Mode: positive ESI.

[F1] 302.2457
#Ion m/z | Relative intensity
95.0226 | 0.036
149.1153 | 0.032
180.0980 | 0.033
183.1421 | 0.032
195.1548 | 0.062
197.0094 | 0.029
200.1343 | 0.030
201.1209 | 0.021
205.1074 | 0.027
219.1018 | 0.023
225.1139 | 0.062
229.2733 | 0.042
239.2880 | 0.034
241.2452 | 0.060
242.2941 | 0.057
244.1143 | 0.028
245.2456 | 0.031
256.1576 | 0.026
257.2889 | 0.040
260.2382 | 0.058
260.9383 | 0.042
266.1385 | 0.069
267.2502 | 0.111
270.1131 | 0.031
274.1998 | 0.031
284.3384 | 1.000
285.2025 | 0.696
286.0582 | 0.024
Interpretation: The ion is C18H33NNaO+. This ion alone may not settle the call. It comes off at 20.3 min.

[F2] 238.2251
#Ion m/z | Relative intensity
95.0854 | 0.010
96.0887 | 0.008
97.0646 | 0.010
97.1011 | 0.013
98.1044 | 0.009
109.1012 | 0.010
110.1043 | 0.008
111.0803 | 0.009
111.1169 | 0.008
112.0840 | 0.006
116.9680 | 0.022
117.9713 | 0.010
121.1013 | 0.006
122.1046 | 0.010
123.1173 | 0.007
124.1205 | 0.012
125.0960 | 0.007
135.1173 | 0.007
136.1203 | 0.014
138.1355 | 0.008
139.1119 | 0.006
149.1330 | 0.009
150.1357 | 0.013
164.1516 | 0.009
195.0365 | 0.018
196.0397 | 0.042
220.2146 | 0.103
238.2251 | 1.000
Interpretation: Ion formula probably C16H29O+. The selected precursor is its M+1 isotope peak. It comes off at 20.4 min.

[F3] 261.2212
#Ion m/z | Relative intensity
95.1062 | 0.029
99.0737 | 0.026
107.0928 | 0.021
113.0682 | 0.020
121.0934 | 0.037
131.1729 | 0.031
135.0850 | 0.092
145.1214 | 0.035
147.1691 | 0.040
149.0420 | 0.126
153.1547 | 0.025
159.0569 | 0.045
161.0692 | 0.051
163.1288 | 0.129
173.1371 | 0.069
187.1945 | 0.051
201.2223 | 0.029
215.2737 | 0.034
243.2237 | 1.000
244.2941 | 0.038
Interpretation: The ion is C18H29O+. This scan alone may not settle the call. Some main peaks are unassigned, so the spectrum may be mixed. It comes off at 20.4 min.

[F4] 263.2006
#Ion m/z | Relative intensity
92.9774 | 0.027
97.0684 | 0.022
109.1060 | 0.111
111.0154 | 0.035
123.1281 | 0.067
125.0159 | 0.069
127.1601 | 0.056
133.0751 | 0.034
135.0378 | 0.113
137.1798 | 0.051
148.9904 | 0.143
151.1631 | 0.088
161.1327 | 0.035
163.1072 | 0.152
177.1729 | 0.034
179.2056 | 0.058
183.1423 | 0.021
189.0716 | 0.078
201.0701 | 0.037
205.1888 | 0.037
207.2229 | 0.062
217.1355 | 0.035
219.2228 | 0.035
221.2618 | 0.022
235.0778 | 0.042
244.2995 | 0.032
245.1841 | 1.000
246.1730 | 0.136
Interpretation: The ion is C17H27O2+. This scan alone may not settle the call. Some main peaks are unassigned, so the spectrum may be mixed. It comes off at 20.4 min.

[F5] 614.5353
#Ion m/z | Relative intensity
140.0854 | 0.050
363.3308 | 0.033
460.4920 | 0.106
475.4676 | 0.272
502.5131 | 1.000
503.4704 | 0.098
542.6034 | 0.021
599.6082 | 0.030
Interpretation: Likely inorganic or metal-containing ion. This scan alone may not settle the call. It comes off at 20.5 min.

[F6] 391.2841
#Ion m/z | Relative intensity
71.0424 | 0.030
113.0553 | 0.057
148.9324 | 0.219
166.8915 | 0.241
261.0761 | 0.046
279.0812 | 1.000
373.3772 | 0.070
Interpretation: Ion formula probably C24H39O4+. Some main peaks are unassigned, so the spectrum may be mixed. It comes off at 20.5 min.

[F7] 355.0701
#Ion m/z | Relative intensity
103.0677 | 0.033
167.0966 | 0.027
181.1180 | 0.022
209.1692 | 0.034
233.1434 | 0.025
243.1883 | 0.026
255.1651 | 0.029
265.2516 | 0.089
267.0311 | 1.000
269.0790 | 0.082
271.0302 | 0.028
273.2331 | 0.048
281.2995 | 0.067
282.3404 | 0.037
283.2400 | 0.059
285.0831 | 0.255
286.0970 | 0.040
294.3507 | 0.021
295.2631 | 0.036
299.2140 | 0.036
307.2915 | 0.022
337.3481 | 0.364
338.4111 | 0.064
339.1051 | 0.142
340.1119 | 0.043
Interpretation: Likely siloxane background ion. This scan alone may not settle the call. It comes off at 20.6 min.

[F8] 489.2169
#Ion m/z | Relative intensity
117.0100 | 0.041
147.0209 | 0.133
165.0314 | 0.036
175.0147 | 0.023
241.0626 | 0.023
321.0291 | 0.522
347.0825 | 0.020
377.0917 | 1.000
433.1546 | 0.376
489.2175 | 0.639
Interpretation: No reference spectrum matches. Ranked ion formulas (unconfirmed): C28H35NaO4P+ (score 0.22, explains 93%). Precursor loses C4H8 to 433.1546. It comes off at 20.7 min.

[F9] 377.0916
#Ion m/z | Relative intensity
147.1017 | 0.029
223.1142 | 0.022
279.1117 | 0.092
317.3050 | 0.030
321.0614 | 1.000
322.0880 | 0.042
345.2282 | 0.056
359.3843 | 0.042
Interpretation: Likely calcium adduct ion: CaC17H21O7+. This scan alone may not settle the call. It comes off at 20.8 min.

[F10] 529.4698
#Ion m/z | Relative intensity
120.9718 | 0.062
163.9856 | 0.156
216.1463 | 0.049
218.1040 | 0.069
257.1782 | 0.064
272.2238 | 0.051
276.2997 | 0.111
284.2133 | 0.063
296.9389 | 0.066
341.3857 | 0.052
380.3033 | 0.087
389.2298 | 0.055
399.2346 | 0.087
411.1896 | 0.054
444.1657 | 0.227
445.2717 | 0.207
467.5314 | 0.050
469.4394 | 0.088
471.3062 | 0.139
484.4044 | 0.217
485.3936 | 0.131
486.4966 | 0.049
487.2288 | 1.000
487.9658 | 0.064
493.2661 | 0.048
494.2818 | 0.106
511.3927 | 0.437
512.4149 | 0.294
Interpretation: Ion formula probably C32H62N2NaO2+. This ion alone may not settle the call. Some main peaks are unassigned, so the spectrum may be mixed. It comes off at 20.8 min.

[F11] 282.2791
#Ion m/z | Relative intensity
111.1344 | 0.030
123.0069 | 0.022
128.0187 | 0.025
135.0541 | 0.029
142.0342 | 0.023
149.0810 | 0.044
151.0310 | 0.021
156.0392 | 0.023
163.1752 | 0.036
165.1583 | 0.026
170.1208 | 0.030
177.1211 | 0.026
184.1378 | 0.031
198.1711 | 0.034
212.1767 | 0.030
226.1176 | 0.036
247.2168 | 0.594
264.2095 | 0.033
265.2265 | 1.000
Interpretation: Ion formula probably C18H36NO+. Some main peaks are unassigned, so the spectrum may be mixed. It comes off at 20.9 min.

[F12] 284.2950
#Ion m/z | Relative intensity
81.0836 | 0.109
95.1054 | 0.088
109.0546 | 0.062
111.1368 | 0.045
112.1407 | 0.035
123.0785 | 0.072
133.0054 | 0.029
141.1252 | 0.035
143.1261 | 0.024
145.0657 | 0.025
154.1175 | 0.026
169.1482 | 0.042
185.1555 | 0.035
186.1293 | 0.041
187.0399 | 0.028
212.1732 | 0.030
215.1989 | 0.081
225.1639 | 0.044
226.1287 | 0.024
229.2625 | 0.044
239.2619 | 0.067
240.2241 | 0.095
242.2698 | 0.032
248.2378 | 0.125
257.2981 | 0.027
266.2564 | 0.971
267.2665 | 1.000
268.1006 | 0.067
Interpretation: Ion formula probably C18H38NO+. It comes off at 20.9 min.

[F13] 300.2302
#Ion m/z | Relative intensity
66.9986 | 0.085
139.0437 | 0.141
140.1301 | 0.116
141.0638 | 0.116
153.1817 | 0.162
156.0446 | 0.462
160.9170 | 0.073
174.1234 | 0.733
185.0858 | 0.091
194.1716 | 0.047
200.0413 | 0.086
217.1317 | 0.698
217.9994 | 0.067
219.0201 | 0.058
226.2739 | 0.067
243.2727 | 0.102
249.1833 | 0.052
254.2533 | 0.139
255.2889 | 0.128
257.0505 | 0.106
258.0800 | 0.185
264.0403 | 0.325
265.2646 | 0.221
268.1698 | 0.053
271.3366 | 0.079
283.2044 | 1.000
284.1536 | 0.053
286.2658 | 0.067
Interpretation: The ion is C18H31NNaO+. This ion alone may not settle the call. It comes off at 20.9 min.

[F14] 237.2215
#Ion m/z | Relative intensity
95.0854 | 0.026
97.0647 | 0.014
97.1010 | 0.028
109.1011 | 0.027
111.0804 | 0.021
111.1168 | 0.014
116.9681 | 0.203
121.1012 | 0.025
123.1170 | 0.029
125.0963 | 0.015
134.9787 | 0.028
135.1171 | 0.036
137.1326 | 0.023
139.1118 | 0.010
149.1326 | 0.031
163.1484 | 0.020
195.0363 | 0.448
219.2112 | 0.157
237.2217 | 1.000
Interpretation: The ion is C16H29O+. It comes off at 21.0 min.

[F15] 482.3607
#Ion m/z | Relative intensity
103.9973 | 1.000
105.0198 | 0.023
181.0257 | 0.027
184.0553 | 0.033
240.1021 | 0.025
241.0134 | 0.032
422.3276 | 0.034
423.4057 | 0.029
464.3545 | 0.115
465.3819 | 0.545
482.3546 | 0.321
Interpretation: The ion is C24H53NO6P+. This scan alone may not settle the call. It comes off at 21.0 min.

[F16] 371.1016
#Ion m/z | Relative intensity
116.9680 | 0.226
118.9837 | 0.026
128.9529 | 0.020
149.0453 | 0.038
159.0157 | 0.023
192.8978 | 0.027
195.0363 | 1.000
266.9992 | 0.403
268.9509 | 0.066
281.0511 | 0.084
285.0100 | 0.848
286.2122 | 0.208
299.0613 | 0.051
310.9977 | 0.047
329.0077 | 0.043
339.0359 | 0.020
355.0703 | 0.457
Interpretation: Likely siloxane background ion. It comes off at 21.0 min.

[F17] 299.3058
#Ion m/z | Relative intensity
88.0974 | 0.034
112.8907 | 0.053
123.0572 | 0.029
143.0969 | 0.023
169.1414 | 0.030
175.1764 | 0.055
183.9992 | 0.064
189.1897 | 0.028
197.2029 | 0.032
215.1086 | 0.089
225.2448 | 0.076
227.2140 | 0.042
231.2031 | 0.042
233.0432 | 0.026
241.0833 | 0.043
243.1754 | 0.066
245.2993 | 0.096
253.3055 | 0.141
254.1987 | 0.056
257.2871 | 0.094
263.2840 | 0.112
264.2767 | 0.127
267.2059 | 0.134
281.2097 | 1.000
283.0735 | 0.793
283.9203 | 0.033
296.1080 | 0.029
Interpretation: Ion formula probably C18H39N2O+. This scan alone may not settle the call. Some main peaks are unassigned, so the spectrum may be mixed. It comes off at 21.1 min.

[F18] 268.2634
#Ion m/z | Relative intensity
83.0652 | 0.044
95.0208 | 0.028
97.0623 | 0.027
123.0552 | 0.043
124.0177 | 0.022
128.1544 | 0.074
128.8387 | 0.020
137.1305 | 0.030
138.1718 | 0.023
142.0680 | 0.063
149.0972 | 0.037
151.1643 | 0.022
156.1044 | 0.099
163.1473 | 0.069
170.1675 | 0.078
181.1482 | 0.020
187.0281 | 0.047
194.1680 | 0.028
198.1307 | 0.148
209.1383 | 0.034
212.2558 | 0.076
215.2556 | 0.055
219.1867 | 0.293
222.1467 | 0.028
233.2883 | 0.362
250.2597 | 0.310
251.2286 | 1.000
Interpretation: Ion formula probably C17H34NO+. This scan alone may not settle the call. Some main peaks are unassigned, so the spectrum may be mixed. It comes off at 21.1 min.

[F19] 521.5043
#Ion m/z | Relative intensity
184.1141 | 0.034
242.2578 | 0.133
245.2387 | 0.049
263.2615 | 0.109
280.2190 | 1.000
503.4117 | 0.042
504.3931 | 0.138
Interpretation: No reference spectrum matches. Ranked ion formulas (unconfirmed): C33H65N2O2+ (score 0.19, explains 47%). It comes off at 21.1 min.

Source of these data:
Source: Homo sapiens
Instrument: LTQ Orbitrap Velos
Method: lipidomics, positive mode
Material: Calu-3 2B4 cells
Time: 7 hours
Treatment: mock infection
Data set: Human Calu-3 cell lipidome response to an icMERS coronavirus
